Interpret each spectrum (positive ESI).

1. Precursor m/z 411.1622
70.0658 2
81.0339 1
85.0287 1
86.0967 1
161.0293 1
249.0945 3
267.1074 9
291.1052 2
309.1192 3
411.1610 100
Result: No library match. Formula: undetermined. Low-mass fragments fit 86.0967 C5H12N+, 85.0287 C4H5O2+, 81.0339 C5H5O+. Energy setting: 27.5.

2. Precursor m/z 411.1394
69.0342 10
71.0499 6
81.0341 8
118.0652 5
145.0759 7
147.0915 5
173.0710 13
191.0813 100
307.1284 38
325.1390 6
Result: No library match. Ranked ion formulas (unconfirmed): C18H23N2O9+, score 0.87. The first would be C18H22N2O9 as [M+H]+. If C18H23N2O9+: main product ions: 325.1390 C15H21N2O6+, 307.1284 C15H19N2O5+, 191.0813 C10H11N2O2+, 173.0710 C10H9N2O+, 147.0915 C9H11N2+, 145.0759 C9H9N2+, 118.0652 C8H8N+, 81.0341 C5H5O+, 71.0499 C4H7O+, 69.0342 C4H5O+. Energy setting: 27.5.

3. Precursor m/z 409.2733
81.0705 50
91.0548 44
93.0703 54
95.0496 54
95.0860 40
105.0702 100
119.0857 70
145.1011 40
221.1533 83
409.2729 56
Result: Ion C27H37O3+, likely [M+H]+ of C27H36O3; structure open. Class: Prenol lipids. Energy setting: 27.5.
Possible structures for C27H36O3 [M+H]+ (probability): Apo-10'-violaxanthal, CC(C=CC=O)=CC=CC=C(C)C=CC=C(C)C=CC12OC1(C)CC(O)CC2(C)C: 0.23 | CC(C=CC=O)=CC=CC=C(C)C=CC=C(C)C1C=C2C(C)(C)CC(O)CC2(C)O1 (in silico): 0.05 | CC(=O)CCCC(C)(C)C(=O)C=CC(C)=CC=CC(C)=CC=CC=C(C)C=CC=O: 0.03 | none of these: 0.69
Assigned peaks: m/z 409.2729 C27H37O3+ (precursor) | m/z 221.1533 C14H21O2+ | m/z 145.1011 C11H13+ | m/z 119.0857 C9H11+ | m/z 105.0702 C8H9+ | m/z 95.0860 C7H11+ | m/z 95.0496 C6H7O+ | m/z 93.0703 C7H9+ | m/z 91.0548 C7H7+ | m/z 81.0705 C6H9+

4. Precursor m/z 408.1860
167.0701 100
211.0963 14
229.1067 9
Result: [M+NH4]+ of C17H26O10; a weak lead is COc1cc(CC(O)CO)cc(OC)c1OC1OC(CO)C(O)C(O)C1O or something close to it. Energy setting: 27.5.
Possible structures for C17H26O10 [M+NH4]+ (probability): COc1cc(CC(O)CO)cc(OC)c1OC1OC(CO)C(O)C(O)C1O: 0.52 | Todatriol glucoside, COc1cc(CC(O)COC2OC(CO)C(O)C(O)C2O)cc(O)c1OC: 0.10 | COc1cc(CC(O)COC2OC(CO)C(O)C(O)C2O)cc(OC)c1O: 0.06 | none of these: 0.32
Assigned peaks: m/z 229.1067 C11H17O5+ | m/z 211.0963 C11H15O4+ | m/z 167.0701 C9H11O3+

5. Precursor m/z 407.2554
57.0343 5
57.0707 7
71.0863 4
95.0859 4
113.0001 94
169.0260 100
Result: Ion C20H40O6P+, likely [M+H]+ of C20H39O6P; structure open. Class: Glycerophospholipids. Energy setting: 27.5.
Possible structures (probability): CCCCCCCCCCCCCCCC(=O)OCC1COP(=O)(OC)O1 as [M+H]+ (in silico): 0.16 | CCCCCCCCCCCCCCCC(=O)OCC(O)COP(=O)(O)OC as [M+H-H2O]+: 0.09 | none of these: 0.75
Assigned peaks: m/z 169.0260 C4H10O5P+ | m/z 113.0001 CH6O4P+ | m/z 95.0859 C7H11+ | m/z 71.0863 C5H11+ | m/z 57.0707 C4H9+ | m/z 57.0343 C3H5O+

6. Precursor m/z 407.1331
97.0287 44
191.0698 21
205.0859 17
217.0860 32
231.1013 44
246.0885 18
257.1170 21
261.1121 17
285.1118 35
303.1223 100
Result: Ion C20H23O9+, likely [M+H]+ of C20H22O9; structure open. Energy setting: 27.5.
Assigned peaks: m/z 303.1223 C17H19O5+ | m/z 285.1118 C17H17O4+ | m/z 261.1121 C15H17O4+ | m/z 257.1170 C16H17O3+ | m/z 246.0885 C14H14O4+• | m/z 231.1013 C14H15O3+ | m/z 217.0860 C13H13O3+ | m/z 205.0859 C12H13O3+ | m/z 191.0698 C11H11O3+ | m/z 97.0287 C5H5O2+

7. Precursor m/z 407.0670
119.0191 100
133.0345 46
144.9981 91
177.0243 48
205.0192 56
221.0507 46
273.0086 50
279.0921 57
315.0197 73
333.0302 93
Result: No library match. Formula: undetermined. Energy setting: 27.5.

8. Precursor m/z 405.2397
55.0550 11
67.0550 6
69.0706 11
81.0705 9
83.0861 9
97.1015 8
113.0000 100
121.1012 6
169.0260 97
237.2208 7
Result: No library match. Ranked ion formulas (unconfirmed): C20H38O6P+, score 0.47. Low-mass fragments fit 121.1012 C9H13+, 97.1015 C7H13+, 83.0861 C6H11+, 81.0705 C6H9+. Energy setting: 27.5.

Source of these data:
Source given for the study: Oenanthe javanica
Acquired on: Q Exactive
Project: Reference metabolome of Oenanthe javanica, several tissues, redundant spectra removed
